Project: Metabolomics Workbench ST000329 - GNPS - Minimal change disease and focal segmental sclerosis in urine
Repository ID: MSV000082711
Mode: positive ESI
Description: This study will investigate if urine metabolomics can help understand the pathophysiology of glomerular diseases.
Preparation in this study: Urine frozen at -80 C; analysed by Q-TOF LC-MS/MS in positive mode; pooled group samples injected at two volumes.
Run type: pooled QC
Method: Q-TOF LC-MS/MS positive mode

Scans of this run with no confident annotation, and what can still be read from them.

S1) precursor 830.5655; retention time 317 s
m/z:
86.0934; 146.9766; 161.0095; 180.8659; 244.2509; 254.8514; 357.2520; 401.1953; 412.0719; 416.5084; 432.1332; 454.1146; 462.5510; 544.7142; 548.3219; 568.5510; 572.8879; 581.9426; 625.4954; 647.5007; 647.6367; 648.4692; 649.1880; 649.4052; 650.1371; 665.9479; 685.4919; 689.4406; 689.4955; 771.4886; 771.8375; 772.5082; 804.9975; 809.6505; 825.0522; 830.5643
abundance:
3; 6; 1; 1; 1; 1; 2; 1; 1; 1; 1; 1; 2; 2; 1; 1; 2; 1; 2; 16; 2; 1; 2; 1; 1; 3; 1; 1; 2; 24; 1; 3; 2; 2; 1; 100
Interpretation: Ion C46H82NNaO8P+, likely [M+Na]+ of C46H82NO8P; structure open. Class: Glycerophospholipids.
Peaks: 771.4886: C43H73NaO8P+ (loss of C3H9N) | 830.5643: C46H82NNaO8P+ precursor

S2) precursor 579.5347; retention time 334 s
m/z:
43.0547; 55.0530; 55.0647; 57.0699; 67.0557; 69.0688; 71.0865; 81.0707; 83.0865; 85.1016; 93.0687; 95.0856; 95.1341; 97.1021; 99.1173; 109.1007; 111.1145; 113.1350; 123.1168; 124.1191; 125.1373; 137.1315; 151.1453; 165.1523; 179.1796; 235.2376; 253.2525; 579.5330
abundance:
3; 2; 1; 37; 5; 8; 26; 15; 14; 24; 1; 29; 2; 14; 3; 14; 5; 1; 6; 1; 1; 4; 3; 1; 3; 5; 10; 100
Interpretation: Ion C37H71O4+, likely [M+H-H2O]+ of C37H72O5; structure open. Class: Glycerolipids.
Peaks: 43.0547: C3H7+ | 55.0530: C4H7+ | 57.0699: C4H9+ | 69.0688: C5H9+ | 85.1016: C6H13+ | 95.0856: C7H11+ | 99.1173: C7H15+ | 109.1007: C8H13+ | 123.1168: C9H15+ | 137.1315: C10H17+ | 179.1796: C13H23+ | 253.2525: C17H33O+ | 579.5330: C37H71O4+ precursor

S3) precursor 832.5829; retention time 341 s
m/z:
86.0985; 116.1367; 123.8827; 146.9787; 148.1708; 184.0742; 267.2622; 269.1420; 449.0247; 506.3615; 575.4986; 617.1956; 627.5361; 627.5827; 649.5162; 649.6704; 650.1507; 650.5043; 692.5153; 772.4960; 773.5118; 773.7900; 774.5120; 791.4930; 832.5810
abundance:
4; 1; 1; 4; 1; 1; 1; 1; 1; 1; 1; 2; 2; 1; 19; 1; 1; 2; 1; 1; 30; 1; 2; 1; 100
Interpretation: Tentative composition C46H84NNaO8P+. This scan alone may not settle the call.

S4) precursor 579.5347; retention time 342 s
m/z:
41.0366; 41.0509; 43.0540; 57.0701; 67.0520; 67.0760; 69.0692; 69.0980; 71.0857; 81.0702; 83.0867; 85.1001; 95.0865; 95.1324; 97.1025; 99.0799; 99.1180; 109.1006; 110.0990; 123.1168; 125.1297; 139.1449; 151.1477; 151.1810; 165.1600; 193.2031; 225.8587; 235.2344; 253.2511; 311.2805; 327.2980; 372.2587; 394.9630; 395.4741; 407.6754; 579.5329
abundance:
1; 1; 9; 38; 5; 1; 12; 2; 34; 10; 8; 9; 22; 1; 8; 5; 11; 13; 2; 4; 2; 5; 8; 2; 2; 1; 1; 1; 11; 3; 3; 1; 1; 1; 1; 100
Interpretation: Ion C37H71O4+, likely [M+H-H2O]+ of C37H72O5; structure open. Class: Glycerolipids.
Peaks: 43.0540: C3H7+ | 57.0701: C4H9+ | 69.0692: C5H9+ | 71.0857: C5H11+ | 81.0702: C6H9+ | 85.1001: C6H13+ | 99.0799: C6H11O+ | 109.1006: C8H13+ | 123.1168: C9H15+ | 151.1477: C11H19+ | 253.2511: C17H33O+ | 579.5329: C37H71O4+ precursor

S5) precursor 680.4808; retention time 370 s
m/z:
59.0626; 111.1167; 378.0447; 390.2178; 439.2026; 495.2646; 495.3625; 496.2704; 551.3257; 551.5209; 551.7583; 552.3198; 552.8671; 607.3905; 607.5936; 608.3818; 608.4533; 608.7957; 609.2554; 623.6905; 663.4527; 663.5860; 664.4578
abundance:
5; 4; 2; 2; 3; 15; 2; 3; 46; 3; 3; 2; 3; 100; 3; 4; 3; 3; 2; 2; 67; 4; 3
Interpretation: Tentative composition C42H67NO4P+. Class: Organic phosphoric acids and derivatives.
Ranked candidates for C42H63O4P [M+NH4]+: Tris(2,4-di-tert-butylphenyl)phosphate, CC(C)(C)c1ccc(OP(=O)(Oc2ccc(C(C)(C)C)cc2C(C)(C)C)Oc2ccc(C(C)(C)C)cc2C(C)(C)C)c(C(C)(C)C)c1, p=30% | something else, p=70%
Peaks: 111.1167: C8H15+ | 495.2646: C30H40O4P+ | 551.3257: C34H48O4P+ | 607.3905: C38H56O4P+ (loss of C4H11N) | 663.4527: C42H64O4P+ (loss of NH3)

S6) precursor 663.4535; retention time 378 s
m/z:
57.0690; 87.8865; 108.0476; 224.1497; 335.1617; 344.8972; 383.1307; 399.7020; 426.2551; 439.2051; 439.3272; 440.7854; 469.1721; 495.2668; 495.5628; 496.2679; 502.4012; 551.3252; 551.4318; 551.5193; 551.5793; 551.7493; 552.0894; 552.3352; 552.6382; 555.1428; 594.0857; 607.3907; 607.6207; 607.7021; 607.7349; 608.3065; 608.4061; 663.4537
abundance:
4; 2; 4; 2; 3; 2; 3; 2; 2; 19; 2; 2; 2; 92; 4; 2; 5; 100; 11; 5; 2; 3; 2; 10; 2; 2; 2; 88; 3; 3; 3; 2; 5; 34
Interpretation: Likely Tris(2,4-di-tert-butylphenyl)phosphate, CC(C)(C)c1ccc(OP(=O)(Oc2ccc(C(C)(C)C)cc2C(C)(C)C)Oc2ccc(C(C)(C)C)cc2C(C)(C)C)c(C(C)(C)C)c1 (C42H63O4P, [M+H]+). Class: Organic phosphoric acids and derivatives.
Ranked candidates for C42H63O4P [M+H]+: Tris(2,4-di-tert-butylphenyl)phosphate, CC(C)(C)c1ccc(OP(=O)(Oc2ccc(C(C)(C)C)cc2C(C)(C)C)Oc2ccc(C(C)(C)C)cc2C(C)(C)C)c(C(C)(C)C)c1, p=79% | something else, p=21%
Peaks: 57.0690: C4H9+ from *C(C)(C)C | 551.3252: C34H48O4P+ | 552.3352: C34H49O4P+• | 607.3907: C38H56O4P+ (loss of C4H8) | 663.4537: C42H64O4P+ precursor

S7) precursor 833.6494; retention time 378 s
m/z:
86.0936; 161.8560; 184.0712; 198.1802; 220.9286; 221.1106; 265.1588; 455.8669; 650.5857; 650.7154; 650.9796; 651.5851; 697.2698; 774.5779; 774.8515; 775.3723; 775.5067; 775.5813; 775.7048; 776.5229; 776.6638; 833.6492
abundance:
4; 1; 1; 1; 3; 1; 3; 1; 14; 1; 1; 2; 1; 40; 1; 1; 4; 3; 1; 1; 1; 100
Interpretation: Tentative composition C47H91N2NaO6P+. This scan alone may not settle the call.

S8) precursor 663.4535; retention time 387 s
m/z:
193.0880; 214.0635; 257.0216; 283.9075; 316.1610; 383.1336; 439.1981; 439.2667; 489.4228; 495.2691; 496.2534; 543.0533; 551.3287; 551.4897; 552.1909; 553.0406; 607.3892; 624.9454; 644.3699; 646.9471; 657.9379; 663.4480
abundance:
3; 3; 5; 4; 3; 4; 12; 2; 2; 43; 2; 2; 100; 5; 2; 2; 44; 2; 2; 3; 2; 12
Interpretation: [M+H]+ of C42H63O4P; a weak lead is Tris(2,4-di-tert-butylphenyl)phosphate, CC(C)(C)c1ccc(OP(=O)(Oc2ccc(C(C)(C)C)cc2C(C)(C)C)Oc2ccc(C(C)(C)C)cc2C(C)(C)C)c(C(C)(C)C)c1 or something close to it. This scan alone may not settle the call.
Ranked candidates for C42H63O4P [M+H]+: Tris(2,4-di-tert-butylphenyl)phosphate, CC(C)(C)c1ccc(OP(=O)(Oc2ccc(C(C)(C)C)cc2C(C)(C)C)Oc2ccc(C(C)(C)C)cc2C(C)(C)C)c(C(C)(C)C)c1, p=38% | tris(2,5-ditert-butylphenyl) phosphate, CC(C)(C)c1ccc(C(C)(C)C)c(OP(=O)(Oc2cc(C(C)(C)C)ccc2C(C)(C)C)Oc2cc(C(C)(C)C)ccc2C(C)(C)C)c1, p=3% | something else, p=59%
Peaks: 551.3287: C34H48O4P+ | 607.3892: C38H56O4P+ (loss of C4H8) | 663.4480: C42H64O4P+ precursor

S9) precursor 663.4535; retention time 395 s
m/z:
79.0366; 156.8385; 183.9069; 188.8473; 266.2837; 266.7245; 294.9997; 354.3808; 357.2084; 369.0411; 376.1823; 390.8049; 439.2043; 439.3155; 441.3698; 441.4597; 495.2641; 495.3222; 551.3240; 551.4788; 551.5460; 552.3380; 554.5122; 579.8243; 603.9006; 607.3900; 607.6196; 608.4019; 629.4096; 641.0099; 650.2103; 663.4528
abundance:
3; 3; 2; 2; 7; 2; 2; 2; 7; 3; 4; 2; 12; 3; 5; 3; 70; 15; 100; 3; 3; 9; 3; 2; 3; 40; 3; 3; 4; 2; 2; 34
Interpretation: [M+H]+ of C42H63O4P; a weak lead is Tris(2,4-di-tert-butylphenyl)phosphate, CC(C)(C)c1ccc(OP(=O)(Oc2ccc(C(C)(C)C)cc2C(C)(C)C)Oc2ccc(C(C)(C)C)cc2C(C)(C)C)c(C(C)(C)C)c1 or something close to it. This scan alone may not settle the call.
Ranked candidates for C42H63O4P [M+H]+: Tris(2,4-di-tert-butylphenyl)phosphate, CC(C)(C)c1ccc(OP(=O)(Oc2ccc(C(C)(C)C)cc2C(C)(C)C)Oc2ccc(C(C)(C)C)cc2C(C)(C)C)c(C(C)(C)C)c1, p=31% | something else, p=69%
Peaks: 495.2641: C30H40O4P+ | 551.3240: C34H48O4P+ | 607.3900: C38H56O4P+ (loss of C4H8) | 663.4528: C42H64O4P+ precursor

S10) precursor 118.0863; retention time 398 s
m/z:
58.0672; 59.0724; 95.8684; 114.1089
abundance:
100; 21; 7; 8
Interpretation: Composition C5H12NO2+; not identified further. Much of the strong signal is not assigned to this ion.

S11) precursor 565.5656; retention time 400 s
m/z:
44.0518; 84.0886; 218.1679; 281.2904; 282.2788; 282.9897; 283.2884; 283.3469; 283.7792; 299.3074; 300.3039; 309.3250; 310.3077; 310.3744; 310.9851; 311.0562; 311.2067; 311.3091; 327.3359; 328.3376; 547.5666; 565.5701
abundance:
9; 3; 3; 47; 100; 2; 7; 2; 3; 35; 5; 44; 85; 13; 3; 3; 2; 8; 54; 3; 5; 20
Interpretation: Ion C36H73N2O2+, likely [M+H]+ of C36H72N2O2; structure open. This scan alone may not settle the call.
Ranked candidates for C36H72N2O2 [M+H]+: N-[2-(hexadecanoylamino)ethyl]octadecanamide, CCCCCCCCCCCCCCCCCC(=O)NCCNC(=O)CCCCCCCCCCCCCCC, p=15% | N-[4-(hexadecanoylamino)butyl]hexadecanamide, CCCCCCCCCCCCCCCC(=O)NCCCCNC(=O)CCCCCCCCCCCCCCC, p=6% | something else, p=79%
Peaks: 282.2788: C18H36NO+ | 309.3250: C20H41N2+ | 310.3077: C20H40NO+ | 327.3359: C20H43N2O+ | 565.5701: C36H73N2O2+ precursor

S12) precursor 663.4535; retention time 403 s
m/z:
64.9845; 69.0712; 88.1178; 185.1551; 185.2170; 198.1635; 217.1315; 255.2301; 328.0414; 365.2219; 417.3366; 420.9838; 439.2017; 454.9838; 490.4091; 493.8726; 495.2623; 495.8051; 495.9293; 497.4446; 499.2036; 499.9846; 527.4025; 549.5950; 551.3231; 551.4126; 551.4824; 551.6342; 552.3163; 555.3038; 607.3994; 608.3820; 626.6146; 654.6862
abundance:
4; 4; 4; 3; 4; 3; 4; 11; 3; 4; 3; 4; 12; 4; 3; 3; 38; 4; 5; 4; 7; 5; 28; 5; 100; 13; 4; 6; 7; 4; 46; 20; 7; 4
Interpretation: Composition C42H64O4P+; not identified further.

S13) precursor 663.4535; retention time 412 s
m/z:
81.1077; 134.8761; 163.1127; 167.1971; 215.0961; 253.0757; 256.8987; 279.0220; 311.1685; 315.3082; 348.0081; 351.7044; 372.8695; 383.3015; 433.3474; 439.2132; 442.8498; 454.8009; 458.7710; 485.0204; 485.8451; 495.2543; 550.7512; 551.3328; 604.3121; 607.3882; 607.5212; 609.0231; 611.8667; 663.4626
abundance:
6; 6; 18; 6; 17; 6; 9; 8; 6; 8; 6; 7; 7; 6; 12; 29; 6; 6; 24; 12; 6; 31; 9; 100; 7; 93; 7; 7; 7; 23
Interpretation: Composition C42H64O4P+; not identified further.

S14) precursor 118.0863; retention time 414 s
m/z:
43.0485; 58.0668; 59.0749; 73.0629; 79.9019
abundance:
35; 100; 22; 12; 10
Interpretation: Composition C5H12NO2+; not identified further. Much of the strong signal is not assigned to this ion.

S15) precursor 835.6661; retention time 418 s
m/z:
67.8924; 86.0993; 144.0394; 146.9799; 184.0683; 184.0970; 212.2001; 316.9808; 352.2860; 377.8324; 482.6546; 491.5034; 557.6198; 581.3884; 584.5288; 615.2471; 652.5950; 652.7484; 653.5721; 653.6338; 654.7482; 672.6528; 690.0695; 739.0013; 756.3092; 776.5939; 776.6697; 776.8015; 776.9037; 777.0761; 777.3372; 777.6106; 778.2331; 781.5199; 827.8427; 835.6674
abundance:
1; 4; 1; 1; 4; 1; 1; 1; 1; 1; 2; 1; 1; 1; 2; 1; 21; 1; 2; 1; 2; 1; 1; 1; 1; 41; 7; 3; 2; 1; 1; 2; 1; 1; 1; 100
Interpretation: Composition C47H93N2NaO6P+; not identified further.

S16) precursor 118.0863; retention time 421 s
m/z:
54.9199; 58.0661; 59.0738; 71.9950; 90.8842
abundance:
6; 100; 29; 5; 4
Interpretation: Composition C5H12NO2+; not identified further.
